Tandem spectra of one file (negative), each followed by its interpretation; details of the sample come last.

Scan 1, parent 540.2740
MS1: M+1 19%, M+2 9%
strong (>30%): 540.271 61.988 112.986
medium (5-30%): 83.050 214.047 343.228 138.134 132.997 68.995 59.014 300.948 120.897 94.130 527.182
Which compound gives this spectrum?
Ion formula C27H43NO8P-; adduct and structure open. A better scan would help confirm this. Retention 150 s. Collision energy 28.

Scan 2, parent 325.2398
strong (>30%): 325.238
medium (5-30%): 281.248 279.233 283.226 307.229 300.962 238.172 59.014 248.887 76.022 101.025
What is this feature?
Ion formula C19H33O4-; adduct and structure open. A better scan would help confirm this. The spectrum may be mixed. Retention 165 s. Collision energy 28.

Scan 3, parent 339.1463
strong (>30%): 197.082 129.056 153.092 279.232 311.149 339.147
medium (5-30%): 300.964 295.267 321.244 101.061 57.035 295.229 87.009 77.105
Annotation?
Ranked ion formulas (unconfirmed): C17H23O7- (49% of fragment height). Low-mass fragments fit 129.056 C6H9O3-, 101.061 C5H9O2-, 87.009 C3H3O3-, 57.035 C3H5O-. The spectrum may be mixed. Retention 159 s. Collision energy 28.

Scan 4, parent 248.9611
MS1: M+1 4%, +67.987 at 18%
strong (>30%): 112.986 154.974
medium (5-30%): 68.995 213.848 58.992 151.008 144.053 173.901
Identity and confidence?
Likely inorganic or metal-containing ion. (p = 0.80). Retention 179 s. Collision energy 28.

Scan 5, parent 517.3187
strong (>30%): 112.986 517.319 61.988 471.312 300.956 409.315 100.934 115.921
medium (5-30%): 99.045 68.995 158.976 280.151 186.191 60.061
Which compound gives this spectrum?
Neutral losses: CH2O2 to 471.312. Low-mass fragments fit 99.045 C5H7O2-. The spectrum may be mixed. Retention 159 s. Collision energy 28.

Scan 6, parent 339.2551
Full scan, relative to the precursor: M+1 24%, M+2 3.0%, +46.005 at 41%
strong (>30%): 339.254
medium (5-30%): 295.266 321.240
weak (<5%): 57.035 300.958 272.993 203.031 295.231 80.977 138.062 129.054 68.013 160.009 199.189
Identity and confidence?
Ion formula C20H35O4-; adduct and structure open. Retention 179 s. Collision energy 28.

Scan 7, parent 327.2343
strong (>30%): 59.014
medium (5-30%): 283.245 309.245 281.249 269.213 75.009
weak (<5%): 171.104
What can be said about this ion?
Ranked ion formulas (unconfirmed): C22H31O2- (31% of fragment height). Low-mass fragments fit 75.009 C2H3O3-, 59.014 C2H3O2-. The spectrum may be mixed. Retention 175 s. Collision energy 28.

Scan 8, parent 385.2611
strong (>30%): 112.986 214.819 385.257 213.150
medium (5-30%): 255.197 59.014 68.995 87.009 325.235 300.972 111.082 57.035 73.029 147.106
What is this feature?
Low-mass fragments fit 111.082 C7H11O-, 87.009 C3H3O3-, 73.029 C3H5O2-, 59.014 C2H3O2-, 57.035 C3H5O-. The spectrum may be mixed. Retention 171 s. Collision energy 28.

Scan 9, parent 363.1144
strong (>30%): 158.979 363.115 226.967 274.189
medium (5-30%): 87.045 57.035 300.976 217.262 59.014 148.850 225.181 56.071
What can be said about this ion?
Low-mass fragments fit 87.045 C4H7O2-, 59.014 C2H3O2-, 57.035 C3H5O-. The spectrum may be mixed. Retention 165 s. Collision energy 28.

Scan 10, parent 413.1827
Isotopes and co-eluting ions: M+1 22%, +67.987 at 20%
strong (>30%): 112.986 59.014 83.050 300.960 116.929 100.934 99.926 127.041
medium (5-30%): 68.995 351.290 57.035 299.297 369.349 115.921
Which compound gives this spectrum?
Low-mass fragments fit 127.041 C6H7O3-, 59.014 C2H3O2-, 57.035 C3H5O-. Retention 162 s. Collision energy 28.

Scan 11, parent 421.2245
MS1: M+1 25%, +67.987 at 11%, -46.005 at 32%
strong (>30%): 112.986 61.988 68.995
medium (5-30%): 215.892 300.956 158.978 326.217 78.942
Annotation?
Best ion formula, uncertain: C23H33O7-. Another ion of the same compound would help confirm this. Much of the strong signal is not assigned to this ion. Retention 156 s. Collision energy 28.

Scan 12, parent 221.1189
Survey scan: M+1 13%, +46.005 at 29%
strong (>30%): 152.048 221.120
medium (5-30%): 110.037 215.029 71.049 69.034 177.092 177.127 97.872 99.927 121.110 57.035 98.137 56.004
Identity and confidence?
Best ion formula, uncertain: C13H17O3-. This spectrum alone may not be enough to confirm it. (p = 0.79). Retention 176 s. Collision energy 28.
Peak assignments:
- 57.035 = C3H5O-
- 71.049 = C4H7O-
- 110.037 = C6H6O2-•
- 152.048 = C8H8O3-•
- 177.092 = C11H13O2- loss of C2H4O
- 221.120 = C13H17O3- (precursor)

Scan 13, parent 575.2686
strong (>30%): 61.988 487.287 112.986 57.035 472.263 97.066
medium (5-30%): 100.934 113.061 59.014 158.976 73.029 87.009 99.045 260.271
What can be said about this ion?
Low-mass fragments fit 113.061 C6H9O2-, 99.045 C5H7O2-, 97.066 C6H9O-, 87.009 C3H3O3-, 73.029 C3H5O2-, 59.014 C2H3O2-, 57.035 C3H5O-. The spectrum may be mixed. Retention 144 s. Collision energy 28.

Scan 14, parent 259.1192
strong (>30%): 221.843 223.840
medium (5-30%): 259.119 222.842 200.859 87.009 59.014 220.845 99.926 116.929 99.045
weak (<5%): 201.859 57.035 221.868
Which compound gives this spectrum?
Best ion formula, uncertain: C12H19O6-. This spectrum alone may not be enough to confirm it. Much of the strong signal is not assigned to this ion. The spectrum may be mixed. Retention 145 s. Collision energy 28.

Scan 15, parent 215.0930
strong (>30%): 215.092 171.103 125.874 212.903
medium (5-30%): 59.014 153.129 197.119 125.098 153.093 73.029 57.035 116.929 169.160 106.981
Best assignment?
Ion formula C10H15O5-; adduct and structure open. The spectrum may be mixed. Retention 172 s. Collision energy 28.

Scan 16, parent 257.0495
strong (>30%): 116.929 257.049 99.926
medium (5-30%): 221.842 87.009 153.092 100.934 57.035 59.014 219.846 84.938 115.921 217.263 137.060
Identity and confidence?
Low-mass fragments fit 87.009 C3H3O3-, 59.014 C2H3O2-, 57.035 C3H5O-. The spectrum may be mixed. Retention 173 s. Collision energy 28.

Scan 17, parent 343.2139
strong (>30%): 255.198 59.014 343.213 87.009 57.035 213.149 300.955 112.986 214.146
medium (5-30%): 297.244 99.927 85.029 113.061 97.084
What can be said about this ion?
Best ion formula, uncertain: C18H31O6-. (p = 0.51) The spectrum may be mixed. Retention 171 s. Collision energy 28.
Peak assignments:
- 57.035 = C3H5O-
- 59.014 = C2H3O2-
- 85.029 = C4H5O2-
- 87.009 = C3H3O3-
- 113.061 = C6H9O2-
- 213.149 = C12H21O3-
- 255.198 = C15H27O3- loss of C3H4O3
- 343.213 = C18H31O6- (precursor)

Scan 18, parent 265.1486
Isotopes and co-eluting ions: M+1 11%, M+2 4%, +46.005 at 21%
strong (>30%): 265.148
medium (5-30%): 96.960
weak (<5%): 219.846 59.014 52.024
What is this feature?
C12H25O4S-; most likely C12H26O4S as [M-H]-. No structure assigned. Class: Organic sulfuric acids and derivatives. (p = 0.78). Retention 167 s. Collision energy 28.
Peak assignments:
- 59.014 = C2H3O2-
- 96.960 = HO4S-
- 265.148 = C12H25O4S- (precursor)
Possible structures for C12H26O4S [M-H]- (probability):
- Dodecyl sulfate, CCCCCCCCCCCCOS(=O)(=O)O, p=0.30
- dodecan-5-yl hydrogen sulfate, CCCCCCCC(CCCC)OS(=O)(=O)O, p=0.04
- dodecan-4-yl hydrogen sulfate, CCCCCCCCC(CCC)OS(=O)(=O)O, p=0.04
- 7-methylundecyl hydrogen sulfate, CCCCC(C)CCCCCCOS(=O)(=O)O, p=0.03
- none of these, p=0.59

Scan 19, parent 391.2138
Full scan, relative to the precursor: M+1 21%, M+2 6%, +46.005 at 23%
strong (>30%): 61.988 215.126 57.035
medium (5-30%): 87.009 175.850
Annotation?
Best ion formula, uncertain: C22H31O6-. A better scan would help confirm this. Much of the strong signal is not assigned to this ion. Retention 166 s. Collision energy 28.

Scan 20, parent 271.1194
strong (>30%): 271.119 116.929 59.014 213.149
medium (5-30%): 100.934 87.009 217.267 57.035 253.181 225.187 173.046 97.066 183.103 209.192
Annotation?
Best ion formula, uncertain: C13H19O6-. The spectrum may be mixed. Retention 179 s. Collision energy 28.

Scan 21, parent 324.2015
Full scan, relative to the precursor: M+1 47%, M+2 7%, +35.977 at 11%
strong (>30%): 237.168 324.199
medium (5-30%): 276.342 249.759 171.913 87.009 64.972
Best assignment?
Low-mass fragments fit 87.009 C3H3O3-. Retention 163 s. Collision energy 28.

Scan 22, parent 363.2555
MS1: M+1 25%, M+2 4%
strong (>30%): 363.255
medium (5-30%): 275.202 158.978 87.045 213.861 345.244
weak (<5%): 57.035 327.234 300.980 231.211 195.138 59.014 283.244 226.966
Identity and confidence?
Probably FA 22:4;O2, C22H36O4, as [M-H]-. (p = 0.82). Retention 182 s. Collision energy 28.
Peak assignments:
- 57.035 = C3H5O-
- 59.014 = C2H3O2-
- 87.045 = C4H7O2-
- 275.202 = C18H27O2- loss of C4H8O2
- 283.244 = C21H31- loss of CH4O4
- 327.234 = C22H31O2- loss of 2 H2O
- 345.244 = C22H33O3- loss of H2O
- 363.255 = C22H35O4- (precursor)

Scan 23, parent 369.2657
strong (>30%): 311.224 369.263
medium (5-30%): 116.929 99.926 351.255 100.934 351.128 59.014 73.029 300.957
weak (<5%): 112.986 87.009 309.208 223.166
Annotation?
Best ion formula, uncertain: C21H37O5-. A better scan would help confirm this. (p = 0.78) The spectrum may be mixed. Retention 179 s. Collision energy 28.
Peak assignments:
- 59.014 = C2H3O2-
- 73.029 = C3H5O2-
- 87.009 = C3H3O3-
- 309.208 = C18H29O4- loss of C3H8O
- 311.224 = C18H31O4- loss of C3H6O
- 351.255 = C21H35O4- loss of H2O
- 369.263 = C21H37O5- (precursor)

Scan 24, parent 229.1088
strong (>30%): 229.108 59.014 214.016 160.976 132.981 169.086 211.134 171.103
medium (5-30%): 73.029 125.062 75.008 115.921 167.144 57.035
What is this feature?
Best ion formula, uncertain: C11H17O5-. The spectrum may be mixed. Retention 173 s. Collision energy 28.

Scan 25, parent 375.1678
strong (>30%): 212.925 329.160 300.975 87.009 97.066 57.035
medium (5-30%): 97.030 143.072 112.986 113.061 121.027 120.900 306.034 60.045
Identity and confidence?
Low-mass fragments fit 143.072 C7H11O3-, 113.061 C6H9O2-, 97.066 C6H9O-, 97.030 C5H5O2-, 87.009 C3H3O3-, 60.045 C2H6NO-, 57.035 C3H5O-. The spectrum may be mixed. Retention 154 s. Collision energy 28.

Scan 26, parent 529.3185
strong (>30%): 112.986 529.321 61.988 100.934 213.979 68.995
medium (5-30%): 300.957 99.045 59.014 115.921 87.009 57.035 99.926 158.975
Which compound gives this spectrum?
Low-mass fragments fit 99.045 C5H7O2-, 87.009 C3H3O3-, 59.014 C2H3O2-, 57.035 C3H5O-. The spectrum may be mixed. Retention 153 s. Collision energy 28.

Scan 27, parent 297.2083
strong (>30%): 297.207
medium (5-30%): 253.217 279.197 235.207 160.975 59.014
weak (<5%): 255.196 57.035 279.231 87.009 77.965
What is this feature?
C17H29O4-; most likely C17H30O4 as [M-H]-. No structure assigned. (p = 0.88) The spectrum may be mixed. Retention 143 s. Collision energy 28.
Peak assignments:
- 57.035 = C3H5O-
- 59.014 = C2H3O2-
- 87.009 = C3H3O3-
- 235.207 = C16H27O- loss of CH2O3
- 253.217 = C16H29O2- loss of CO2
- 255.196 = C15H27O3- loss of C2H2O
- 279.197 = C17H27O3- loss of H2O
- 297.207 = C17H29O4- (precursor)

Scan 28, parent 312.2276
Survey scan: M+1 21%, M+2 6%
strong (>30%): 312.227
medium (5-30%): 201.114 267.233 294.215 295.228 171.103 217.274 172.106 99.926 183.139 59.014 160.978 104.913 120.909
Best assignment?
Low-mass fragments fit 171.103 C9H15O3-, 59.014 C2H3O2-. Retention 164 s. Collision energy 28.

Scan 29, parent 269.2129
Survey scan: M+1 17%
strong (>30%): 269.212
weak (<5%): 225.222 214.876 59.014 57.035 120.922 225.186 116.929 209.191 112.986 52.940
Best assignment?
Best ion formula, uncertain: C16H29O3-. (p = 0.87). Retention 177 s. Collision energy 28.
Peak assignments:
- 57.035 = C3H5O-
- 59.014 = C2H3O2-
- 209.191 = C14H25O- loss of C2H4O2
- 225.186 = C14H25O2- loss of C2H4O
- 225.222 = C15H29O- loss of CO2
- 269.212 = C16H29O3- (precursor)

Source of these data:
Species: Mus musculus
Acquired on: Thermo Q Exactive HF hybrid Orbitrap
Material: liver
Medium: standard chow diet
Dataset: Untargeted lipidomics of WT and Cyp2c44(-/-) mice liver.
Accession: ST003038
